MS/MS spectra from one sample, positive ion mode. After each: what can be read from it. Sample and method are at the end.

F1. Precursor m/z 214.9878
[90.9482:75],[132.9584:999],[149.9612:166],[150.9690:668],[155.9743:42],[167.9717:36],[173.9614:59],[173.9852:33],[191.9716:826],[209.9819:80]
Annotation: Reads as inorganic or metal-containing ion. tR 13 s.

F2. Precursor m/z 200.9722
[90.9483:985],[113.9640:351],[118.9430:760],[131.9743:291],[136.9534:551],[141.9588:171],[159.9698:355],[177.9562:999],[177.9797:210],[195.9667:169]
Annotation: Reads as inorganic or metal-containing ion. tR 13 s.

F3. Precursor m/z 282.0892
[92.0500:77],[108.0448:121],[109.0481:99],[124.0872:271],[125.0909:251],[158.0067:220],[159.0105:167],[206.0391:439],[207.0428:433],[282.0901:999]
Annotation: Small ions: 108.0448 C6H6NO+, 92.0500 C6H6N+. tR 279 s.

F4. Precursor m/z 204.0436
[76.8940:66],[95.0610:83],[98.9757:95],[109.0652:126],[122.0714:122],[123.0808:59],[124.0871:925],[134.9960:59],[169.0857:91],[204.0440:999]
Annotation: Ion formula probably C6H10N3O3S+. The call may need more than this one scan. tR 282 s.
Fragment ions: 204.0440 precursor; 124.0871 C6H10N3+ (loss of SO3); 122.0714 C6H8N3+ (loss of H2O3S); 95.0610 C5H7N2+ (loss of CH3NO3S)

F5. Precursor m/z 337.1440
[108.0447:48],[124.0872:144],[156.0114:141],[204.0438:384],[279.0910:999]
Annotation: Unassigned. tR 283 s.

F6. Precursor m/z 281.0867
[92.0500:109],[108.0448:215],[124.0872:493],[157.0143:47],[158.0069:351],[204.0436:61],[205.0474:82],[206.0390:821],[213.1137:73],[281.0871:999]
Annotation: Small ions: 108.0448 C6H6NO+, 92.0500 C6H6N+. tR 286 s.

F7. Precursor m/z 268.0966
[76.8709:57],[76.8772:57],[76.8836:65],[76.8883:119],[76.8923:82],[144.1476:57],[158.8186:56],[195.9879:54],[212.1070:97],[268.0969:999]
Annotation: Ion formula probably C16H14NO3+. A better scan would help confirm this. tR 288 s.

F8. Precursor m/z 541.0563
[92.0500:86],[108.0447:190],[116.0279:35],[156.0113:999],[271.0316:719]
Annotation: Possibly a dimer of the ion at 271.0316. Small ions: 108.0447 C6H6NO+, 92.0500 C6H6N+. tR 291 s.

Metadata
Mass spectrometer: Q Exactive
Method: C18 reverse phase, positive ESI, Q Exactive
Run type: pooled QC
Title: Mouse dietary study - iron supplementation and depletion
